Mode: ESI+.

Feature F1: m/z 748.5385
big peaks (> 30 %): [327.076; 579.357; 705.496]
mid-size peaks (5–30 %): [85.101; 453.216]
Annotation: Ranked ion formulas (unconfirmed): C47H75NO4P+ (74% of fragment height). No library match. It comes off at 397 s.

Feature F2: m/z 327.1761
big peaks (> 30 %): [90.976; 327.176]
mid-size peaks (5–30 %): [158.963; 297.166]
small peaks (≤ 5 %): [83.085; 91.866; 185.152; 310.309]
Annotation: Neutral losses: CH2O to 297.166. Formula: undetermined. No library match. It comes off at 408 s.

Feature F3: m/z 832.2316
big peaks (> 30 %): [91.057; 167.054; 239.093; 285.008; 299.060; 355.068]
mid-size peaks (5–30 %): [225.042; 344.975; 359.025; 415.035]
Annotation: Reads as siloxane background ion. It comes off at 416 s.

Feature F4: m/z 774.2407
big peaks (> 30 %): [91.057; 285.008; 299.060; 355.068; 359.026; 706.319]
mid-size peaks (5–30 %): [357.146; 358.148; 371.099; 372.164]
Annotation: Reads as siloxane background ion. It comes off at 480 s.

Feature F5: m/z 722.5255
big peaks (> 30 %): [327.076 [C18H16O4P+]; 453.216 [C27H34O4P+]; 579.357 [C36H52O4P+]; 705.496 [C45H70O4P+ (loss of NH3)]]
mid-size peaks (5–30 %): [85.101 [C6H13+]]
small peaks (≤ 5 %): [343.126]
Annotation: Ion formula probably C45H73NO4P+. It comes off at 386 s.
Ranked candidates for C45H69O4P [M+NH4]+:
tris(4-nonylphenyl) phosphate, CCCCCCCCCc1ccc(OP(=O)(Oc2ccc(CCCCCCCCC)cc2)Oc2ccc(CCCCCCCCC)cc2)cc1, p=0.20
tris(2-nonylphenyl) phosphate, CCCCCCCCCc1ccccc1OP(=O)(Oc1ccccc1CCCCCCCCC)Oc1ccccc1CCCCCCCCC, p=0.05
(3-nonylphenyl) bis(4-nonylphenyl) phosphate, CCCCCCCCCc1ccc(OP(=O)(Oc2ccc(CCCCCCCCC)cc2)Oc2cccc(CCCCCCCCC)c2)cc1, p=0.03
CC(C)CCCCCCc1ccc(OP(=O)(Oc2ccc(CCCCCCC(C)C)cc2)Oc2ccc(CCCCCCC(C)C)cc2)cc1 (in silico), p=0.03
not listed, p=0.69

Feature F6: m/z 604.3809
big peaks (> 30 %): [87.044 [C4H7O2+]; 177.126 [C12H17O+ (*Cc1cc(C)c(O)c(C(C)(C)C)c1)]; 207.100 [C12H15O3+]; 263.162 [C16H23O3+ (*CCOC(=O)CCc1cc(C)c(O)c(C(C)(C)C)c1)]]
mid-size peaks (5–30 %): [121.064 [C8H9O+]; 163.074 [C10H11O2+]; 219.137 [C14H19O2+ (*C(=O)CCc1cc(C)c(O)c(C(C)(C)C)c1)]]
Annotation: [M+NH4]+ of C34H50O8, probably Cc1cc(CCC(=O)OCCOCCOCCOC(=O)CCc2cc(C)c(O)c(C(C)(C)C)c2)cc(C(C)(C)C)c1O. Class: Benzene and substituted derivatives. It comes off at 458 s.
Ranked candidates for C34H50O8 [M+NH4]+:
Cc1cc(CCC(=O)OCCOCCOCCOC(=O)CCc2cc(C)c(O)c(C(C)(C)C)c2)cc(C(C)(C)C)c1O, p=0.85
not listed, p=0.15

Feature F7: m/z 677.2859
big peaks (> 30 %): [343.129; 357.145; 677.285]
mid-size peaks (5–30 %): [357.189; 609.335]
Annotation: Formula: undetermined. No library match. It comes off at 445 s.

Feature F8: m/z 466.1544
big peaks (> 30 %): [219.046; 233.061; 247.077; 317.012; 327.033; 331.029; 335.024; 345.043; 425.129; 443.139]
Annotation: Formula: undetermined. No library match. It comes off at 491 s.

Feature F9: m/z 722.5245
big peaks (> 30 %): [327.076 [C18H16O4P+]; 453.216 [C27H34O4P+]; 579.356 [C36H52O4P+]; 705.496 [C45H70O4P+ (loss of NH3)]]
mid-size peaks (5–30 %): [85.101 [C6H13+]; 343.128]
Annotation: Ion formula probably C45H73NO4P+. It comes off at 437 s.
Ranked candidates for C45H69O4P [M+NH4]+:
tris(4-nonylphenyl) phosphate, CCCCCCCCCc1ccc(OP(=O)(Oc2ccc(CCCCCCCCC)cc2)Oc2ccc(CCCCCCCCC)cc2)cc1, p=0.20
tris(2-nonylphenyl) phosphate, CCCCCCCCCc1ccccc1OP(=O)(Oc1ccccc1CCCCCCCCC)Oc1ccccc1CCCCCCCCC, p=0.05
(3-nonylphenyl) bis(4-nonylphenyl) phosphate, CCCCCCCCCc1ccc(OP(=O)(Oc2ccc(CCCCCCCCC)cc2)Oc2cccc(CCCCCCCCC)c2)cc1, p=0.03
CC(C)CCCCCCc1ccc(OP(=O)(Oc2ccc(CCCCCCC(C)C)cc2)Oc2ccc(CCCCCCC(C)C)cc2)cc1 (in silico), p=0.03
not listed, p=0.69

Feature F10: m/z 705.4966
big peaks (> 30 %): [327.076 [C18H16O4P+]; 453.216 [C27H34O4P+]; 579.356 [C36H52O4P+]; 705.496 [C45H70O4P+ (precursor)]]
mid-size peaks (5–30 %): [85.101 [C6H13+]; 343.129; 344.132]
small peaks (≤ 5 %): [91.864; 585.438 [C37H62O3P+]; 664.274]
Annotation: Ion formula probably C45H70O4P+. It comes off at 419 s.
Ranked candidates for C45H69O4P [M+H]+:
tris(2-nonylphenyl) phosphate, CCCCCCCCCc1ccccc1OP(=O)(Oc1ccccc1CCCCCCCCC)Oc1ccccc1CCCCCCCCC, p=0.09
tris[2-(7-methyloctyl)phenyl] phosphate, CC(C)CCCCCCc1ccccc1OP(=O)(Oc1ccccc1CCCCCCC(C)C)Oc1ccccc1CCCCCCC(C)C, p=0.07
tris(4-nonylphenyl) phosphate, CCCCCCCCCc1ccc(OP(=O)(Oc2ccc(CCCCCCCCC)cc2)Oc2ccc(CCCCCCCCC)cc2)cc1, p=0.07
CCCCCCC(C)(C)c1ccc(OP(=O)(Oc2ccc(C(C)(C)CCCCCC)cc2)Oc2ccc(C(C)(C)CCCCCC)cc2)cc1 (in silico), p=0.04
not listed, p=0.73

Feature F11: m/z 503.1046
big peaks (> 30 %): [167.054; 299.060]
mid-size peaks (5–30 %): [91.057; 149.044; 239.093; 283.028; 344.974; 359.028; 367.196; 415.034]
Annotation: Reads as siloxane background ion. It comes off at 414 s.

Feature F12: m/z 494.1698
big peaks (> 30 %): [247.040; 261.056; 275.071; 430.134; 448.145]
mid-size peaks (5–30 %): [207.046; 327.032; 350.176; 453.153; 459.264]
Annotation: Formula: undetermined. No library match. It comes off at 489 s.

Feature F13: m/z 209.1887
big peaks (> 30 %): [84.959; 95.085 [C7H11+]; 125.095 [C8H13O+ (loss of C6H12)]; 135.116 [C10H15+ (loss of C4H10O)]; 153.126 [C10H17O+ (loss of C4H8)]; 209.189 [C14H25O+ (precursor)]]
mid-size peaks (5–30 %): [83.085 [C6H11+]; 107.085 [C8H11+]; 109.100 [C8H13+]; 117.959]
Annotation: The ion is C14H25O+. It comes off at 329 s.
Ranked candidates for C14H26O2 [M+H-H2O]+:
2,4,7,9-Tetramethyl-5-decyne-4,7-diol, CC(C)CC(C)(O)C#CC(C)(O)CC(C)C, p=0.30
not listed, p=0.70

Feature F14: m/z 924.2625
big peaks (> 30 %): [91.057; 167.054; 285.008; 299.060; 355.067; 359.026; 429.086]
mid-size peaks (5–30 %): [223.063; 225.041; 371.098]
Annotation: Reads as siloxane background ion. It comes off at 359 s.

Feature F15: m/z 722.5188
big peaks (> 30 %): [327.077 [C18H16O4P+]; 453.216 [C27H34O4P+]; 579.355 [C36H52O4P+]; 705.497 [C45H70O4P+ (loss of NH3)]]
mid-size peaks (5–30 %): [85.101 [C6H13+]; 89.059]
small peaks (≤ 5 %): [91.865; 133.085]
Annotation: Ion formula probably C45H73NO4P+. It comes off at 358 s.
Ranked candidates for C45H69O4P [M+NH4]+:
tris(4-nonylphenyl) phosphate, CCCCCCCCCc1ccc(OP(=O)(Oc2ccc(CCCCCCCCC)cc2)Oc2ccc(CCCCCCCCC)cc2)cc1, p=0.20
tris(2-nonylphenyl) phosphate, CCCCCCCCCc1ccccc1OP(=O)(Oc1ccccc1CCCCCCCCC)Oc1ccccc1CCCCCCCCC, p=0.05
(3-nonylphenyl) bis(4-nonylphenyl) phosphate, CCCCCCCCCc1ccc(OP(=O)(Oc2ccc(CCCCCCCCC)cc2)Oc2cccc(CCCCCCCCC)c2)cc1, p=0.03
CC(C)CCCCCCc1ccc(OP(=O)(Oc2ccc(CCCCCCC(C)C)cc2)Oc2ccc(CCCCCCC(C)C)cc2)cc1 (in silico), p=0.03
not listed, p=0.69

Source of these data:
Instrument: Q Exactive
Run type: blank
Title: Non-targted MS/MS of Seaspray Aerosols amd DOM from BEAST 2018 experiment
